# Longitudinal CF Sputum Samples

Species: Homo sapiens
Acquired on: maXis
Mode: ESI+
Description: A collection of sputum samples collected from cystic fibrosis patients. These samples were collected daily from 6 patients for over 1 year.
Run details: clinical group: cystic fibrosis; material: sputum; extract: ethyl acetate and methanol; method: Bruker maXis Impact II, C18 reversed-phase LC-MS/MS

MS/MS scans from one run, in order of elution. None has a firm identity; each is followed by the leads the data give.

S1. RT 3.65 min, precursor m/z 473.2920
strong (>30%): 215.139 [C10H19N2O3+] 229.154 [C11H21N2O3+] 243.136
medium (5-30%): 110.072 120.082 129.103 132.102 [C6H14NO2+] 155.086 [C12H11+] 165.060 166.089 171.110 173.129 174.130 183.115 [C14H15+] 187.107 [C8H15N2O3+] 188.116 197.128 [C10H17N2O2+] 201.124 [C9H17N2O3+] 225.127 [C16H17O+] 226.122 [C15H16NO+] 228.142 229.114 [C5H17N4O6+] 231.169 [C11H23N2O3+] 233.168 240.138 [C16H18NO+] 245.188 308.162 324.189 342.200 [C16H28N3O5+ loss of C6H13NO2] 383.276 399.162 446.273 455.291 468.382 470.284 473.292 [C22H41N4O7+ precursor]
What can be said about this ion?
Tentative composition C22H41N4O7+. This scan alone may not settle the call.

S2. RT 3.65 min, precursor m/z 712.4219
strong (>30%): 284.122 [C12H18N3O5+] 397.205 486.255 [C21H36N5O8+]
medium (5-30%): 120.086 132.086 155.081 [C7H11N2O2+] 158.058 192.085 [C7H14NO5+] 201.124 [C9H17N2O3+] 225.122 [C11H17N2O3+] 229.149 231.124 242.149 [C11H20N3O3+] 244.115 251.167 256.128 276.285 [C12H34N7+] 285.124 302.172 322.143 328.196 369.211 389.195 398.202 399.233 468.243 487.256 493.277 496.605 500.721 534.785 599.333 618.266 621.539 624.385 712.412
Best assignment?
Likely formula C33H57N7O10 ([M+H]+, ion C33H58N7O10+). This scan alone may not settle the call.

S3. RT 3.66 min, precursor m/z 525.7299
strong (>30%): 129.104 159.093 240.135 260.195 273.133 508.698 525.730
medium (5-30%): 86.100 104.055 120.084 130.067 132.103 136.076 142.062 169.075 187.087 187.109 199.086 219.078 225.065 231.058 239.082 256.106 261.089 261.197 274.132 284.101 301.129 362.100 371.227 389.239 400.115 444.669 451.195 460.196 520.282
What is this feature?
Low-mass fragments fit 136.076 C8H10NO+, 132.103 C6H14NO2+.

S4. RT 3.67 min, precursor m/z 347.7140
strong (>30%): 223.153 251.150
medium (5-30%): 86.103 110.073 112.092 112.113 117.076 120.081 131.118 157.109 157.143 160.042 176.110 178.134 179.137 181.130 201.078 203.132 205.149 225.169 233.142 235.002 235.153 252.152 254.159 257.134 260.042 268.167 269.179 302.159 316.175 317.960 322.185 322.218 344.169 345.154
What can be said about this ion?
Low-mass fragments fit 120.081 C8H10N+, 112.113 C7H14N+.

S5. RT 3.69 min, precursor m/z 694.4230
strong (>30%): 223.156 251.149 361.196 379.204 492.291 694.423 [C32H56N9O8+ precursor]
medium (5-30%): 86.099 110.074 136.078 169.098 [C8H13N2O2+] 178.139 185.089 187.110 201.122 [C9H17N2O3+] 214.152 224.160 229.121 229.147 235.107 [C12H15N2O3+] 242.153 [C16H20NO+] 243.138 [C16H19O2+] 252.153 296.161 313.182 [C9H25N6O6+] 318.139 342.204 343.205 355.228 362.189 380.214 426.263 444.270 464.297 563.322 564.337 677.389
Annotation?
Likely formula C32H55N9O8 ([M+H]+, ion C32H56N9O8+).

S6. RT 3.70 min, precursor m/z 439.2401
strong (>30%): 201.124 [C9H17N2O3+]
medium (5-30%): 84.049 86.102 88.079 110.074 120.084 129.106 130.087 131.120 136.077 138.096 141.102 [C7H13N2O+] 147.117 [C11H15+] 166.087 [C9H12NO2+] 173.128 [C8H17N2O2+] 181.064 [C13H9O+] 183.116 [C14H15+] 197.131 [C15H17+] 202.129 213.158 [C11H21N2O2+] 215.140 [C10H19N2O3+] 226.082 242.145 243.110 260.199 [C17H26NO+ loss of C5H9NO6] 318.096 345.159 357.190 [C18H29O7+ loss of C4H6N2] 361.197 [C16H29N2O7+ loss of C6H6] 368.205 [C19H30NO6+ loss of C3H5NO] 372.171 373.148 390.174
weak (<5%): 229.120 [C15H17O2+] 277.119 [C14H17N2O4+ loss of C8H18O3] 389.111
Annotation?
Tentative composition C22H35N2O7+. This scan alone may not settle the call.

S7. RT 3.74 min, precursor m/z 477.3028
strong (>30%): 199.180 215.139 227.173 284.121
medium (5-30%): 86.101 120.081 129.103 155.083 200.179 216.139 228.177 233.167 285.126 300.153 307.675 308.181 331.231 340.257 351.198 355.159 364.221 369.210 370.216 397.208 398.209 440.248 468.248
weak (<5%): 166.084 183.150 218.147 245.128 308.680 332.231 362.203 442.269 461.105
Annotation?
Low-mass fragments fit 129.103 C6H13N2O+, 120.081 C8H10N+.

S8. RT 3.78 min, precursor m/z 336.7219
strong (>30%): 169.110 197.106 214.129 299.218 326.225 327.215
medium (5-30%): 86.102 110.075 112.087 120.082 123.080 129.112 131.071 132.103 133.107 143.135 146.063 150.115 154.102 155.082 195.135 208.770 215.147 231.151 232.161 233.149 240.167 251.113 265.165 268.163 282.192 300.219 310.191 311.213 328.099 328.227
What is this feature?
Low-mass fragments fit 129.112 C5H13N4+.

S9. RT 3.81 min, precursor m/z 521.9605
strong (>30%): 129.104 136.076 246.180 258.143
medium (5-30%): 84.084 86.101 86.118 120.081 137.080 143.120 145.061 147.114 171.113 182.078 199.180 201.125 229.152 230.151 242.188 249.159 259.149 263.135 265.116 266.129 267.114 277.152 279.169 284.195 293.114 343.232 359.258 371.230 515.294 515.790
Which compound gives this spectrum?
Low-mass fragments fit 136.076 C8H10NO+, 120.081 C8H10N+. Possible markers: 136.076 (tyrosine immonium).

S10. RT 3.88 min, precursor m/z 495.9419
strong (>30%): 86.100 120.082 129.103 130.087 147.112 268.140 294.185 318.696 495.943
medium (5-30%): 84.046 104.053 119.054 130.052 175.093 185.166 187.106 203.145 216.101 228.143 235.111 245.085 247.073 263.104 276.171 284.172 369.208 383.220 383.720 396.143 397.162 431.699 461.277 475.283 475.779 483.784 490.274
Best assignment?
Low-mass fragments fit 147.112 C6H15N2O2+, 129.103 C6H13N2O+.

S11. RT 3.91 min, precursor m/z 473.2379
strong (>30%): 86.101 120.082 183.110 [C4H15N4O4+] 201.123 [C9H17N2O3+] 215.139 [C10H19N2O3+] 231.111 [C13H15N2O2+]
medium (5-30%): 84.084 98.028 136.077 143.122 169.139 170.095 [C12H12N+] 172.080 177.034 180.153 185.099 193.099 197.126 200.140 [C9H18N3O2+] 224.095 227.188 229.114 [C5H17N4O6+] 229.156 245.185 [C12H25N2O3+] 256.161 282.187 285.139 297.156 [C13H21N4O4+ loss of C11H12O2] 337.705 344.174 [C22H22N3O+ loss of C2H11NO5] 366.135 [C21H20NO5+ loss of C3H13N3O] 380.081 408.324 416.223 416.653 456.271
What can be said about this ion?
Likely formula C24H32N4O6 ([M+H]+, ion C24H33N4O6+). This scan alone may not settle the call.
Chance of each structure for C24H32N4O6 [M+H]+: 0.14 CC(C)C(NC(=O)C1CCCN1C(=O)C(Cc1ccccc1)NC(=O)C1CCC(=O)N1)C(=O)O (in silico) | 0.86 something else

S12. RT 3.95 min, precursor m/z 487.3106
strong (>30%): 215.138 [C10H19N2O3+] 243.132 [C11H19N2O4+]
medium (5-30%): 84.057 86.102 102.057 120.084 131.089 136.069 143.116 157.129 183.149 [C10H19N2O+] 187.093 188.055 [C7H10NO5+] 197.126 197.167 216.097 [C8H14N3O4+] 216.144 217.153 [C10H21N2O3+] 219.086 225.169 [C11H21N4O+] 231.126 234.120 245.182 252.114 260.054 [C13H10NO5+] 263.139 [C14H19N2O3+] 302.132 [C12H20N3O6+ loss of C11H23NO] 310.204 322.147 342.115 359.141 376.703 397.296 406.111 471.490 479.331
What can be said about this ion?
Tentative composition C23H43N4O7+.

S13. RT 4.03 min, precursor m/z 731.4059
strong (>30%): 215.137 242.150 [C11H20N3O3+] 361.224 362.205 370.205 387.163 404.196 [C24H26N3O3+] 489.286 517.274
medium (5-30%): 110.072 120.084 202.079 229.121 231.113 [C13H15N2O2+] 245.126 248.138 [C13H18N3O2+] 276.133 [C14H18N3O3+] 299.170 327.165 330.134 363.199 371.210 389.216 401.216 415.257 444.264 472.256 473.257 [C21H37N4O8+] 490.269 499.260 518.285 519.272 562.314 563.299 614.318 [C31H44N5O8+ loss of C4H11N3O] 731.404 [C35H55N8O9+ precursor]
What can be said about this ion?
Likely formula C35H54N8O9 ([M+H]+, ion C35H55N8O9+). This scan alone may not settle the call.

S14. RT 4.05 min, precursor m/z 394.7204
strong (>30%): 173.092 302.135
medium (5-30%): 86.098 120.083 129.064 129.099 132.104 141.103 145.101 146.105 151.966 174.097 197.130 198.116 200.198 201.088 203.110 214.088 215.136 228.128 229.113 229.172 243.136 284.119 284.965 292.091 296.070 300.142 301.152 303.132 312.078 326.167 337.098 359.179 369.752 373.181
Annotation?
Low-mass fragments fit 145.101 C11H13+, 141.103 C7H13N2O+.

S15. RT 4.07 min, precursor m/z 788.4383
strong (>30%): 302.134 415.218 788.440 [C35H62N7O13+ precursor]
medium (5-30%): 132.082 136.073 173.093 [C7H13N2O3+] 185.093 [C8H13N2O3+] 215.137 243.131 [C6H19N4O6+] 261.150 284.135 303.137 314.167 [C9H24N5O7+] 323.168 344.183 356.216 374.223 387.220 397.217 412.141 416.214 431.186 482.300 [C23H40N5O6+] 483.227 487.320 494.239 500.317 510.296 528.308 [C22H46N3O11+] 529.312 544.263 [C23H38N5O10+] 627.757 630.356 639.337 657.347 658.351
Best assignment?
Likely formula C35H61N7O13 ([M+H]+, ion C35H62N7O13+).

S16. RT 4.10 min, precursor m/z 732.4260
strong (>30%): 185.093 298.179 415.250
medium (5-30%): 120.086 129.066 [C5H9N2O2+] 159.089 171.115 187.141 200.191 201.125 231.165 243.130 [C6H19N4O6+] 244.114 245.127 [C14H17N2O2+] 273.156 [C11H21N4O4+] 280.165 [C14H22N3O3+] 281.171 299.175 [C18H23N2O2+] 314.148 318.182 376.183 385.240 397.254 415.186 [C22H27N2O6+] 416.252 417.243 488.243 [C19H34N7O8+] 502.250 518.258 542.573 562.322 563.325 598.343 612.920 614.789 660.296
Best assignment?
Likely formula C36H57N7O9 ([M+H]+, ion C36H58N7O9+). This scan alone may not settle the call.
